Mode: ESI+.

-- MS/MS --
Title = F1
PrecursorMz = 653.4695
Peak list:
246.1472; 7 "C15H20NO2+"
274.1410; 10
292.1526; 100 "C16H22NO4+"
293.1565; 18
310.1631; 45 "C16H24NO5+"
311.1659; 9
352.1738; 30 "C18H26NO6+"
353.1766; 7
404.2773; 3
422.2894; 4
464.2966; 7 "C26H42NO6+"
465.3002; 3
Result: C36H65N2O8+; most likely C36H61NO8 as [M+NH4]+. No structure assigned. It comes off at 781 s.

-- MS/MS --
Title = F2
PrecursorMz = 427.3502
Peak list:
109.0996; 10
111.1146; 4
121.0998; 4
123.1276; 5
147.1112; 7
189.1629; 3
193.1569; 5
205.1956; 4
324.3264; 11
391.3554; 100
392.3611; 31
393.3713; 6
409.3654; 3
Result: Tentative composition C24H47N2O4+. Another ion of the same compound would help confirm this. It comes off at 755 s.

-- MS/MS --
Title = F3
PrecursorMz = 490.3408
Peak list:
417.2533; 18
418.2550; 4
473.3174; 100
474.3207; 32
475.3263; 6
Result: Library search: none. Candidate ion formulas, none certain: C31H44N3O2+ (86% of fragment height). Losses from the precursor: NH3 to 473.3174. It comes off at 765 s.

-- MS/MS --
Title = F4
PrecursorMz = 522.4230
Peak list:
169.0401; 8
222.1095; 100 "C12H16NO3+"
240.1237; 71 "C12H18NO4+"
257.1145; 8 "C16H17O3+"
283.1529; 11
311.2285; 7
334.2299; 13
352.2434; 15 "C20H34NO4+"
355.1909; 8
402.8502; 7
464.3551; 7
505.4555; 8
520.3553; 12
522.4248; 43 "C30H56N3O4+ precursor"
Result: Tentative composition C30H56N3O4+. Another ion of the same compound would help confirm this. It comes off at 778 s.

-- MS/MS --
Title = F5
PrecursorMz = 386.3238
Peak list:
99.0449; 13 "C5H7O2+"
113.1321; 5 "C8H17+"
127.0394; 100 "C6H7O3+"
128.0423; 8
145.0494; 41 "C6H9O4+"
146.0525; 3
239.1621; 3
257.1736; 15 "C14H25O4+"
369.2987; 7 "C22H41O4+"
Result: C22H44NO4+; most likely C22H40O4 as [M+NH4]+. No structure assigned. A better scan would help confirm this. It comes off at 754 s.

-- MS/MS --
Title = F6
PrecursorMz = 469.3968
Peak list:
153.0530; 7 "C8H9O3+"
171.0647; 100 "C8H11O4+"
208.0956; 49 "C11H14NO3+"
209.0980; 8
210.1113; 39 "C11H16NO3+"
211.1143; 6
226.1064; 26 "C11H16NO4+"
228.1211; 41 "C11H18NO4+"
283.1908; 12 "C16H27O4+"
322.2369; 9
338.2325; 6
340.2462; 6 "C19H34NO4+"
395.3144; 6 "C24H43O4+"
452.3682; 7 "C27H50NO4+"
Result: Tentative composition C27H53N2O4+. A better scan would help confirm this. It comes off at 763 s.

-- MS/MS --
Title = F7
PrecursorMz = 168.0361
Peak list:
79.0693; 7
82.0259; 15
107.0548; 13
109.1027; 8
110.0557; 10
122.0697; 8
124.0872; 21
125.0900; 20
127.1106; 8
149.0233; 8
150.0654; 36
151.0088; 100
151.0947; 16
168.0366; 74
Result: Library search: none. No confident formula. Losses from the precursor: NH3 to 151.0088. It comes off at 772 s.

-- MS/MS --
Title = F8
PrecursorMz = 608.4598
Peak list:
89.0589; 12
248.1248; 29
258.1460; 16
266.1349; 53 "C9H20N3O6+"
276.1579; 52
277.1572; 18
322.1626; 16 "C17H24NO5+"
336.1755; 10
337.1795; 18
364.1690; 12
378.2637; 14 "C22H36NO4+"
434.2922; 36 "C25H40NO5+"
435.2935; 14
606.4350; 100
Result: Tentative composition C34H62N3O6+. Another ion of the same compound would help confirm this. It comes off at 780 s.

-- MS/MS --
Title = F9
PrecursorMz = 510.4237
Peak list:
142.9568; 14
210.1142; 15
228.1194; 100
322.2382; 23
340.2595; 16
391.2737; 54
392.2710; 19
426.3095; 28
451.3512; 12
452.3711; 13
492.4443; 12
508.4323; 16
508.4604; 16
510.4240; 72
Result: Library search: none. No confident formula. Losses from the precursor: C3H9N to 451.3512. It comes off at 759 s.

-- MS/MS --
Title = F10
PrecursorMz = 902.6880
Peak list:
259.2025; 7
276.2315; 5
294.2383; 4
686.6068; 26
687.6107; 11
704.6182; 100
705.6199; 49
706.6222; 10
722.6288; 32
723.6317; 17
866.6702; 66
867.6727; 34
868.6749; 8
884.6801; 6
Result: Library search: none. No confident formula. Losses from the precursor: 2 H2O to 866.6702, C6H12O6 to 722.6288. It comes off at 782 s.

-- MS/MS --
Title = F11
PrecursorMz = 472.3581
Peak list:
153.0549; 8 "C8H9O3+"
171.0647; 100 "C8H11O4+"
172.0677; 11
210.1098; 4
211.1153; 3
228.1220; 3
283.1889; 18 "C16H27O4+"
284.1926; 4
395.3152; 6 "C24H43O4+"
413.2643; 6
Result: Tentative composition C26H50NO6+. It comes off at 763 s.

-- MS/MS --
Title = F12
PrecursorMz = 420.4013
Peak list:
71.0886; 3
85.1037; 3
89.0610; 34
90.0653; 3
133.0860; 25
151.0959; 100 "C6H15O4+"
152.0974; 8
341.3398; 4 "C22H45O2+"
360.3258; 3
403.3772; 99 "C24H51O4+"
404.3777; 20
405.3802; 4
Result: [M+NH4]+ of C24H50O4; a weak lead is 2-[2-(2-octadecoxyethoxy)ethoxy]ethanol, CCCCCCCCCCCCCCCCCCOCCOCCOCCO or something close to it. It comes off at 774 s.
Candidates for C24H50O4 [M+NH4]+, with the chance of each: 2-[2-(2-octadecoxyethoxy)ethoxy]ethanol, CCCCCCCCCCCCCCCCCCOCCOCCOCCO, p=50% | CC(C)CCCCCCCCCCCCCCCOCCOCCOCCO (in silico), p=3% | other, p=47%

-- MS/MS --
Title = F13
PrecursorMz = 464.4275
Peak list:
89.0612; 17
133.0858; 15
177.1118; 9
195.1217; 34 "C8H19O5+"
341.3384; 3
447.4034; 100 "C26H55O5+"
448.4082; 28
449.4082; 4
464.4291; 4 "C26H58NO5+ precursor"
Result: [M+NH4]+ of C26H54O5; a weak lead is 2-[2-[2-(2-octadecoxyethoxy)ethoxy]ethoxy]ethanol, CCCCCCCCCCCCCCCCCCOCCOCCOCCOCCO or something close to it. It comes off at 775 s.
Candidates for C26H54O5 [M+NH4]+, with the chance of each: 2-[2-[2-(2-octadecoxyethoxy)ethoxy]ethoxy]ethanol, CCCCCCCCCCCCCCCCCCOCCOCCOCCOCCO, p=40% | other, p=60%

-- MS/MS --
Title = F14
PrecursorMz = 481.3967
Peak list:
113.1329; 4 "C8H17+"
176.1060; 4
194.1152; 7 "C11H16NO2+"
212.1251; 5
222.1116; 100 "C12H16NO3+"
223.1147; 15
240.1220; 64 "C12H18NO4+"
241.1247; 11
334.2367; 22
335.2390; 5
352.2459; 16 "C20H34NO4+"
353.2521; 3
464.3726; 19 "C28H50NO4+"
465.3749; 5
Result: C28H53N2O4+; most likely C28H49NO4 as [M+NH4]+. No structure assigned. It comes off at 778 s.

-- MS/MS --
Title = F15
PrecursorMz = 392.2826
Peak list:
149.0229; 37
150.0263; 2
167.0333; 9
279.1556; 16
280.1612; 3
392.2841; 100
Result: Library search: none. Candidate ion formulas, none certain: C23H38NO4+ (80% of fragment height). It comes off at 758 s.

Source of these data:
Organism or sample type: Euphorbia fiherenensis
Acquired on: Maxis II q-TOF
Preparation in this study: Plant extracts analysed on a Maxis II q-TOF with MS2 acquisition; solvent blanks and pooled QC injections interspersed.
Material: trunk
Dataset: Various plant parts
